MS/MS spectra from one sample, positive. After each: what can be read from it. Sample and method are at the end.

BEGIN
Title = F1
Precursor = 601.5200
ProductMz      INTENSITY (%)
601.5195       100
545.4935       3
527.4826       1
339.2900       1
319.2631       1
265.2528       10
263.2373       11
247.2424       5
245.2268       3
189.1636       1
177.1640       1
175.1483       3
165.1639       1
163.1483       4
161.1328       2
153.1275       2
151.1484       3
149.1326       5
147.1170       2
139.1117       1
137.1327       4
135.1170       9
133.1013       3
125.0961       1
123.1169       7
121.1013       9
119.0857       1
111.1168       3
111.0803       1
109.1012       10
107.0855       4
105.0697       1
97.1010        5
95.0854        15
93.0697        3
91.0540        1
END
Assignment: Likely formula C39H70O5 ([M+H-H2O]+, ion C39H69O4+). (p = 0.85). It comes off at 28.3 min.
Assigned peaks: 91.0540 = C7H7+ | 93.0697 = C7H9+ | 95.0854 = C7H11+ | 97.1010 = C7H13+ | 105.0697 = C8H9+ | 107.0855 = C8H11+ | 109.1012 = C8H13+ | 111.0803 = C7H11O+ | 111.1168 = C8H15+ | 119.0857 = C9H11+ | 121.1013 = C9H13+ | 123.1169 = C9H15+ | 125.0961 = C8H13O+ | 133.1013 = C10H13+ | 135.1170 = C10H15+ | 137.1327 = C10H17+ | 139.1117 = C9H15O+ | 147.1170 = C11H15+ | 149.1326 = C11H17+ | 151.1484 = C11H19+ | 153.1275 = C10H17O+ | 161.1328 = C12H17+ | 163.1483 = C12H19+ | 165.1639 = C12H21+ | 175.1483 = C13H19+ | 177.1640 = C13H21+ | 189.1636 = C14H21+ | 245.2268 = C18H29+ | 247.2424 = C18H31+ | 263.2373 = C18H31O+ | 265.2528 = C18H33O+ | 319.2631 = C21H35O2+ | 339.2900 = C21H39O3+ | 527.4826 = C36H63O2+ (loss of C3H6O2) | 545.4935 = C36H65O3+ (loss of C3H4O) | 601.5195 = C39H69O4+ precursor

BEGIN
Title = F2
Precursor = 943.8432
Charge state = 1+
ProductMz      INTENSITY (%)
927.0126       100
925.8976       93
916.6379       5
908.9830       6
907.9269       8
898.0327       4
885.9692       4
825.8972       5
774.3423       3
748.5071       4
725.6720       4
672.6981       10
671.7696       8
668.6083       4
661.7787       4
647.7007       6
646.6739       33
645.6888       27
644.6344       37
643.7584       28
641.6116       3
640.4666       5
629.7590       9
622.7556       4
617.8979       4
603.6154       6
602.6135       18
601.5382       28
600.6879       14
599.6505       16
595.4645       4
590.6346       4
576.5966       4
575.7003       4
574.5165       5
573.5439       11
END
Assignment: Best ion formula, uncertain: C59H111N2O6+. Another ion of the same compound would help confirm this. It comes off at 28.3 min.

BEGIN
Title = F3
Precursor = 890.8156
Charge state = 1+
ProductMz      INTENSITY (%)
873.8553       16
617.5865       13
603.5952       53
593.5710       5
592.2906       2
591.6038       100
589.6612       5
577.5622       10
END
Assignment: Ion formula C56H108NO6+; adduct and structure open. This scan alone may not settle the call. It comes off at 28.4 min.

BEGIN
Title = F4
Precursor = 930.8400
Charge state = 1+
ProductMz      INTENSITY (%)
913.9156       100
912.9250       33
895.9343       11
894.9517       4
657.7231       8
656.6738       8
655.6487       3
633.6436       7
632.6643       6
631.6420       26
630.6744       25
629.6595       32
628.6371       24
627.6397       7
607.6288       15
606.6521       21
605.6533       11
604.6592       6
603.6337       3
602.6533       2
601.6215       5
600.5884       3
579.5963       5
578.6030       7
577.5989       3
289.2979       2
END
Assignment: Best ion formula, uncertain: C59H110NO6+. What was isolated is the M+2 isotope of that ion. It comes off at 28.4 min.

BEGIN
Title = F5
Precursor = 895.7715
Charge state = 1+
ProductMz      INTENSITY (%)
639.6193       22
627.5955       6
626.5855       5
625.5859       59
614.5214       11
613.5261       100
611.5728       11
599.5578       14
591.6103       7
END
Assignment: Ion formula C56H104NaO6+; adduct and structure open. This scan alone may not settle the call. It comes off at 28.5 min.

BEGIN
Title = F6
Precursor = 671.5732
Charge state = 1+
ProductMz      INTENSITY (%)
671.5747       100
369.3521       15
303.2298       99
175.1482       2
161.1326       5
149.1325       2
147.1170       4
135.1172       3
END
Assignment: A weak lead: CE 18:2, C45H76O2, [M+Na]+. (p = 0.58). It comes off at 28.5 min.
Assigned peaks: 147.1170 = C11H15+ | 161.1326 = C12H17+ | 303.2298 = C18H32NaO2+ | 369.3521 = C27H45+ | 671.5747 = C45H76NaO2+ precursor

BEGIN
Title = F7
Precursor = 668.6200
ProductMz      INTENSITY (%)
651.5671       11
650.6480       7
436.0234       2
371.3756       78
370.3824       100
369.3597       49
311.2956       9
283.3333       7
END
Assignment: Best ion formula, uncertain: C41H82NO5+. This scan alone may not settle the call. (p = 0.72). It comes off at 28.5 min.
Assigned peaks: 311.2956 = C20H39O2+

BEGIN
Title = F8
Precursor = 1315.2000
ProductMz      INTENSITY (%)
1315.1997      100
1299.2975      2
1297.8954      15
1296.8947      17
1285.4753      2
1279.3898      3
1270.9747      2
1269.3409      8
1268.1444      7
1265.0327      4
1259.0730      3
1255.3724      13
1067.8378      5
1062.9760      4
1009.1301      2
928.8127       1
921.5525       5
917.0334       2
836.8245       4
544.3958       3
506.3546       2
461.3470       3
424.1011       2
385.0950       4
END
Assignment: Ion formula C90H156NO4+; adduct and structure open. Another ion of the same compound would help confirm this. It comes off at 28.5 min.

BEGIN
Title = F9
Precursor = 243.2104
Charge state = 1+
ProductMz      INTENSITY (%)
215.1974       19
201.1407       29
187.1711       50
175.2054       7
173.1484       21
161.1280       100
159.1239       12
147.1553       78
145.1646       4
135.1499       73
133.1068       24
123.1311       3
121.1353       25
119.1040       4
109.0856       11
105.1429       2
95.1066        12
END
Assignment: Ion formula C18H27+; adduct and structure open. This scan alone may not settle the call. Some main peaks are unassigned, so the spectrum may be mixed. It comes off at 28.6 min.

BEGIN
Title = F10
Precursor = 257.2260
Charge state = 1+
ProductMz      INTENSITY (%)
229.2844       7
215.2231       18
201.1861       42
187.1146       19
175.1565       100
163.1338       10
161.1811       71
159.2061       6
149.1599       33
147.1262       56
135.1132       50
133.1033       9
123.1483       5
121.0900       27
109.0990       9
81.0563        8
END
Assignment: Ion formula C19H29+; adduct and structure open. This scan alone may not settle the call. Some main peaks are unassigned, so the spectrum may be mixed. It comes off at 28.6 min.

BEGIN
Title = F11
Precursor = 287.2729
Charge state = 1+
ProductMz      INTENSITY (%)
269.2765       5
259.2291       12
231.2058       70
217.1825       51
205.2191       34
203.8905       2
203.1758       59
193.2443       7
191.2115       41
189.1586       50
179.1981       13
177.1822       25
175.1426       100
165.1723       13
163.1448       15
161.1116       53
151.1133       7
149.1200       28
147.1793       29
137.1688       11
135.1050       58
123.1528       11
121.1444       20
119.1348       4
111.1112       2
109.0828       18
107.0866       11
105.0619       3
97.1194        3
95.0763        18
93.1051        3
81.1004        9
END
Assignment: Ion formula C21H35+; adduct and structure open. This scan alone may not settle the call. Some main peaks are unassigned, so the spectrum may be mixed. It comes off at 28.6 min.

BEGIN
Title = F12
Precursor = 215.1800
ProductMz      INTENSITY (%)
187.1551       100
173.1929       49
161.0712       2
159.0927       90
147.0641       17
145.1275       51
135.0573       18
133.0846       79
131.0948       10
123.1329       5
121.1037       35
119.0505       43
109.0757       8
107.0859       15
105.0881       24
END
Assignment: Small ions: 107.0859 C8H11+. It comes off at 28.6 min.

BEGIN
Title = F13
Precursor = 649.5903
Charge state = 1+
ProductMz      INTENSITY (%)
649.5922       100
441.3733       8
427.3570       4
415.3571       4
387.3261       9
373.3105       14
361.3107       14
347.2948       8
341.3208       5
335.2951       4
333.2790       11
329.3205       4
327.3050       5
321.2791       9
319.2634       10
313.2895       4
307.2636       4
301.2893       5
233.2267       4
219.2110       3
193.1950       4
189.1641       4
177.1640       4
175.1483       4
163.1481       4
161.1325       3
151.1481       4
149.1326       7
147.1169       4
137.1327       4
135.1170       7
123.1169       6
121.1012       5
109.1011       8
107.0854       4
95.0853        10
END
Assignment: A weak lead: CE 18:2, C45H76O2, [M+H]+. (p = 0.51). It comes off at 28.6 min.
Assigned peaks: 95.0853 = C7H11+ | 107.0854 = C8H11+ | 109.1011 = C8H13+ | 121.1012 = C9H13+ | 123.1169 = C9H15+ | 135.1170 = C10H15+ | 137.1327 = C10H17+ | 147.1169 = C11H15+ | 149.1326 = C11H17+ | 151.1481 = C11H19+ | 161.1325 = C12H17+ | 163.1481 = C12H19+ | 175.1483 = C13H19+ | 177.1640 = C13H21+ | 189.1641 = C14H21+ | 193.1950 = C14H25+ | 219.2110 = C16H27+ | 233.2267 = C17H29+ | 301.2893 = C22H37+ | 307.2636 = C20H35O2+ | 313.2895 = C23H37+ | 319.2634 = C21H35O2+ | 321.2791 = C21H37O2+ | 327.3050 = C24H39+ | 329.3205 = C24H41+ | 333.2790 = C22H37O2+ | 335.2951 = C22H39O2+ | 341.3208 = C25H41+ | 347.2948 = C23H39O2+ | 361.3107 = C24H41O2+ | 373.3105 = C25H41O2+ | 387.3261 = C26H43O2+ | 415.3571 = C28H47O2+ | 427.3570 = C29H47O2+ | 441.3733 = C30H49O2+ | 649.5922 = C45H77O2+ precursor

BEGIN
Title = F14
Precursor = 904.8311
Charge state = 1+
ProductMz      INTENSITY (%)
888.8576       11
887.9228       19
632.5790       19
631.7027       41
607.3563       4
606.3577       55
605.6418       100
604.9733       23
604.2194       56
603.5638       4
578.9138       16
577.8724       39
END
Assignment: Best ion formula, uncertain: C57H110NO6+. Some main peaks are unassigned, so the spectrum may be mixed. It comes off at 28.7 min.

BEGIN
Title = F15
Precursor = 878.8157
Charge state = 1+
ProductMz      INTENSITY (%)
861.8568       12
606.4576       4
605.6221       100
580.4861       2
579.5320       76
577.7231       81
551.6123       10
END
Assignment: Best ion formula, uncertain: C55H108NO6+. It comes off at 28.7 min.

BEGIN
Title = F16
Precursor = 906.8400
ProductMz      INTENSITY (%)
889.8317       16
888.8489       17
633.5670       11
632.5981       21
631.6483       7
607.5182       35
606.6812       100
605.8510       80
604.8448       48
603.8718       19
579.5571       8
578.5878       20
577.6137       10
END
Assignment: Best ion formula, uncertain: C57H110NO6+. What was isolated is the M+2 isotope of that ion. It comes off at 28.7 min.

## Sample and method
Sample origin: Homo sapiens
MS platform: LTQ Velos ETD
Material: blood plasma
Method: LC-MS/MS lipidomics, positive mode
Clinical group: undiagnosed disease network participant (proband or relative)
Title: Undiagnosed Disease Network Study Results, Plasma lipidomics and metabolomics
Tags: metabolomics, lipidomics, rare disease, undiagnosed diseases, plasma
